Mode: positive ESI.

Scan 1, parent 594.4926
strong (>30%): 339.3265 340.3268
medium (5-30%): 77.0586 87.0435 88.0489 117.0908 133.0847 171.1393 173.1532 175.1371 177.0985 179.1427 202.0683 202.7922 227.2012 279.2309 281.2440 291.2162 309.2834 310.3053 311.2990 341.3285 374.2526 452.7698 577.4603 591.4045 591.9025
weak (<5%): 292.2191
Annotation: Ion formula probably C32H68NO8+. Another ion of the same compound would help confirm this. It comes off at 8.6 min.

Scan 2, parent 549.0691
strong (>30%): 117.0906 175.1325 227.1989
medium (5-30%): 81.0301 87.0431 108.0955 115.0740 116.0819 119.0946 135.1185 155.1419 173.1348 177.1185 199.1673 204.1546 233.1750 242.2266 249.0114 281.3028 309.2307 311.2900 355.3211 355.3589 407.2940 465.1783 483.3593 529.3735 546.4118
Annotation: Small ions: 155.1419 C10H19O+, 117.0906 C6H13O2+. No confident formula. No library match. It comes off at 8.7 min.

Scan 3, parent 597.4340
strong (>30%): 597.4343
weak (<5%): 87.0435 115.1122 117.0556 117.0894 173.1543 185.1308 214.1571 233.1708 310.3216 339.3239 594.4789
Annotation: Ion formula probably C32H62NaO8+. Another ion of the same compound would help confirm this. It comes off at 8.6 min.

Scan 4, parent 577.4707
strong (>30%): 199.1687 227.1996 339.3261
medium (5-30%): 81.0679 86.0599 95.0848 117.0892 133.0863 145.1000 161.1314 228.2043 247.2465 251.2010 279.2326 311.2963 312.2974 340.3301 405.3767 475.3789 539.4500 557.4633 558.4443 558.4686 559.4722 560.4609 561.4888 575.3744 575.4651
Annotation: Ion formula probably C38H61N2O2+. This scan alone may not settle the call. It comes off at 8.6 min.

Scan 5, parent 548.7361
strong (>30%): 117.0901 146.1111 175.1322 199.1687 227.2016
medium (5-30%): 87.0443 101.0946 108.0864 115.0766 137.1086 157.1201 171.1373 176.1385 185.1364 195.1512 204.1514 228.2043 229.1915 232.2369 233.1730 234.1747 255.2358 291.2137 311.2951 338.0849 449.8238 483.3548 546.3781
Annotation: Small ions: 171.1373 C10H19O2+, 117.0901 C6H13O2+. No confident formula. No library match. It comes off at 8.7 min.

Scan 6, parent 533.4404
strong (>30%): 339.3248 [C22H43O2+]
medium (5-30%): 103.0730 117.0896 [C6H13O2+] 118.0924 141.1641 [C10H21+] 175.1340 227.1977 282.2756 332.2299 340.3268 341.3288 355.0685 391.2763 531.3491 531.4171
weak (<5%): 102.0652 133.0829 198.9080 215.1459 233.1663 233.2609 279.1541 299.0617 303.9274 307.1024 389.2549 530.6975 531.4567
Annotation: Likely formula C30H60O7 ([M+H]+, ion C30H61O7+). This scan alone may not settle the call. (p = 0.92). It comes off at 8.7 min.
Chance of each structure for C30H60O7 [M+H]+: 0.18 CCCCCCCCCCCCCCCCCCCC(=O)OCCOCCOCCOCCOCCO (in silico) | 0.82 other

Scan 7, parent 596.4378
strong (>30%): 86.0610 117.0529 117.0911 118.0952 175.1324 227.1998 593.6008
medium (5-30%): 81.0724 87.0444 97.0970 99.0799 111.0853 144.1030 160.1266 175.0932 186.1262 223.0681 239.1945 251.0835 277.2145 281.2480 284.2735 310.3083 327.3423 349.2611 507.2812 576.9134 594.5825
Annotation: Small ions: 99.0799 C6H11O+. No confident formula. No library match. It comes off at 8.7 min.

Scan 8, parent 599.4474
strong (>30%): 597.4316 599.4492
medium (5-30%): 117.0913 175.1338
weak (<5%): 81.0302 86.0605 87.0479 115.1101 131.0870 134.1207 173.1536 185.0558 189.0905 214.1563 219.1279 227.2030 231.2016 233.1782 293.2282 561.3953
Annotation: Ion formula probably C32H64NaO8+. This scan alone may not settle the call. It comes off at 8.6 min.

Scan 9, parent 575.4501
strong (>30%): 171.1369 [C10H19O2+] 199.1683 [C12H23O2+] 227.2009 255.2303 [C16H31O2+]
medium (5-30%): 117.0906 [C6H13O2+] 172.1413 200.1737 228.2033 256.2321 559.4811 573.3536
weak (<5%): 81.0730 109.1000 112.1396 123.1160 169.0068 175.1340 189.1653 197.1313 205.1602 265.2074 279.2291 403.3590 541.4742 557.4677 572.4486 573.4547 573.5309
Annotation: Ion formula C32H63O8+; adduct and structure open. This scan alone may not settle the call. (p = 0.92). It comes off at 8.7 min.
Chance of each structure for C32H62O8 [M+H]+: 0.10 CCCCCCCCCCCC(=O)OCCOCCOCCOCCOCCOC(=O)CCCCCCCCC | 0.90 other

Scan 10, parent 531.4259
strong (>30%): 199.1681 [C12H23O2+] 227.2005 [C14H27O2+]
medium (5-30%): 117.0874 171.1373 [C10H19O2+] 175.1361 199.0507 200.1743 228.2050 311.2866 312.2991 529.3338
weak (<5%): 81.0710 83.0833 101.0954 119.0892 135.0807 137.1021 176.1328 178.1147 187.1112 204.1536 256.2337 275.1878 314.8140 363.1648 528.4254 529.4964 529.6003
Annotation: Ion formula C30H59O7+; adduct and structure open. This scan alone may not settle the call. (p = 0.93). It comes off at 8.7 min.

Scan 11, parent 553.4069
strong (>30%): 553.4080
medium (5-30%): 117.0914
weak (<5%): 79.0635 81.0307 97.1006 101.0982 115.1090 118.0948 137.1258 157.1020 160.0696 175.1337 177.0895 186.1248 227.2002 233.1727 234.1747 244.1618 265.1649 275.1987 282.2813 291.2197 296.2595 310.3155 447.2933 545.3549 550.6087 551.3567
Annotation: Ion formula probably C30H58NaO7+. Another ion of the same compound would help confirm this. It comes off at 8.8 min.

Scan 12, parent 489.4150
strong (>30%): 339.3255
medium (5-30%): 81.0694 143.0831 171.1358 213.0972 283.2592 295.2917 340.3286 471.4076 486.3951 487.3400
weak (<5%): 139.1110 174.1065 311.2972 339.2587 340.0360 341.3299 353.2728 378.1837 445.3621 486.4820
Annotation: Ion formula probably C28H57O6+. It comes off at 8.7 min.

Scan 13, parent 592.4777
strong (>30%): 199.1683 [C12H23O2+] 227.1996 [C14H27O2+] 592.4809 [C32H66NO8+ (precursor)]
medium (5-30%): 87.0418 115.1082 117.0886 171.1378 [C10H19O2+] 175.1329 [C9H19O3+] 200.1711 228.1994 255.2319 311.2912
weak (<5%): 81.0301 95.0742 117.0484 118.0912 123.1234 145.0609 153.1109 157.1208 165.1672 173.1419 174.1497 233.2240 240.1713 310.3222 312.3023 590.4339
Annotation: Ion formula probably C32H66NO8+. Another ion of the same compound would help confirm this. (p = 0.74). It comes off at 8.7 min.

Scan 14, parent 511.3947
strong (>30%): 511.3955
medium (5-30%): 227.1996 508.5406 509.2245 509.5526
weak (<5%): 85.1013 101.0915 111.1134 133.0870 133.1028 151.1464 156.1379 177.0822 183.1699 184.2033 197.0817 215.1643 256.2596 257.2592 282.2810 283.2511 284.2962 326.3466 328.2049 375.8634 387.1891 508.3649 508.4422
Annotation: Ion formula probably C28H56NaO6+. This scan alone may not settle the call. It comes off at 8.7 min.

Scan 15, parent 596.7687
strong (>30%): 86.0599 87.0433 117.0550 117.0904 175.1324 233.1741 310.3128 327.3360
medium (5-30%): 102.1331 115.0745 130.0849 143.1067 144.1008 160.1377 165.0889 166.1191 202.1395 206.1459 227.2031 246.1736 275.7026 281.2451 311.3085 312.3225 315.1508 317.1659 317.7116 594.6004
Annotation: Small ions: 144.1008 C7H14NO2+, 117.0904 C6H13O2+, 115.0745 C6H11O2+, 87.0433 C4H7O2+, 86.0599 C4H8NO+. No confident formula. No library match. It comes off at 8.7 min.

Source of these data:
Source: Homo sapiens
Instrument: maXis
Study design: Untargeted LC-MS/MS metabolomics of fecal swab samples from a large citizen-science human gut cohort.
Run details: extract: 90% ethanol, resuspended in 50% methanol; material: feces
Data set: AmericanGut3K dataset
